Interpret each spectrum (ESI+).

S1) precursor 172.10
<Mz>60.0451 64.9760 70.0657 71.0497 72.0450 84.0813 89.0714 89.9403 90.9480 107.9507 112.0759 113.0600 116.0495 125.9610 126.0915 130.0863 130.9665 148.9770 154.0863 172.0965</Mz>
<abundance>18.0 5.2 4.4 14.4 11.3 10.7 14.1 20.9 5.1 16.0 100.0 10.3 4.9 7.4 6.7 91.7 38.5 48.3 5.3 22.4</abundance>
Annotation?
Unassigned. It comes off at 0.9 min.

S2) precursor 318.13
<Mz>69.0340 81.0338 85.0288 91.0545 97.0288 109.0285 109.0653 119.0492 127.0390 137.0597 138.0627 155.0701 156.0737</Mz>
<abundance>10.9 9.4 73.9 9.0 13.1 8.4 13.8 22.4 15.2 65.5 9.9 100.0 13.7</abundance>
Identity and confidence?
Low-mass fragments fit 155.0701 C8H11O3+, 127.0390 C6H7O3+, 85.0288 C4H5O2+. It comes off at 1.0 min.

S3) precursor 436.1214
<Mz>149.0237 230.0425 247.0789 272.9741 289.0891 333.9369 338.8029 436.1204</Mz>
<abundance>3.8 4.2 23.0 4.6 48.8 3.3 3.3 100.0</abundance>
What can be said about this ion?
Unassigned. It comes off at 1.2 min.

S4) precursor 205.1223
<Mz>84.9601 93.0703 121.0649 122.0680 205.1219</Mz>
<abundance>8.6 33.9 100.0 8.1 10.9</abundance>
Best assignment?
Low-mass fragments fit 121.0649 C8H9O+, 93.0703 C7H9+. It comes off at 1.3 min.

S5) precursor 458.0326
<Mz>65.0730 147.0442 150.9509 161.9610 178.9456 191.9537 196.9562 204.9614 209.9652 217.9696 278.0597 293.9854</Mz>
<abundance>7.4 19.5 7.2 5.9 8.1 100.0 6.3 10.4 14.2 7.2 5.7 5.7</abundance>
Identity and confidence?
Reads as inorganic or metal-containing ion. It comes off at 1.4 min.

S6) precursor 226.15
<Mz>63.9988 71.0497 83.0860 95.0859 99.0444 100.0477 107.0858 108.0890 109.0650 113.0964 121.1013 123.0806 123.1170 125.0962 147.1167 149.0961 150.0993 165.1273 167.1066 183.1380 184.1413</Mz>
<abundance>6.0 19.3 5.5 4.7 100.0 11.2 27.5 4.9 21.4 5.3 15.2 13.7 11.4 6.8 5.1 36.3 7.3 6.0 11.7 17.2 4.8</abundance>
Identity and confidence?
Unknown. It comes off at 1.4 min.

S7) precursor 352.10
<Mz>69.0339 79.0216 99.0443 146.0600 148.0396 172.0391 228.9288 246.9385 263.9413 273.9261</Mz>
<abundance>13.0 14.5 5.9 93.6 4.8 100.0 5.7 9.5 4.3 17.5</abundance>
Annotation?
Low-mass fragments fit 146.0600 C9H8NO+, 99.0443 C5H7O2+, 69.0339 C4H5O+. It comes off at 1.6 min.

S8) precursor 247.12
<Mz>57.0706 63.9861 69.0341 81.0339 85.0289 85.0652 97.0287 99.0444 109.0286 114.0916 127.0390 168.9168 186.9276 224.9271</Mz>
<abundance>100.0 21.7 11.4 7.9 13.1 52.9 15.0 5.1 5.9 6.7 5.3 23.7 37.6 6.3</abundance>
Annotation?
Low-mass fragments fit 97.0287 C5H5O2+, 85.0652 C5H9O+, 85.0289 C4H5O2+. It comes off at 1.6 min.

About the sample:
Sample origin: Euphorbiaceae
Instrument: Q-Exactive Plus
Preparation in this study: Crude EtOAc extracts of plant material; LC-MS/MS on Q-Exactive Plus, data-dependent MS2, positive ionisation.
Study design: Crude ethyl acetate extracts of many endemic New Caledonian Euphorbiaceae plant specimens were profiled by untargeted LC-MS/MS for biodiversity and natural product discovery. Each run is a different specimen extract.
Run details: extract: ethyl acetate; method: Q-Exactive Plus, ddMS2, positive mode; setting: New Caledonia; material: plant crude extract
Title: New Caledonian Euphorbiaceae part2
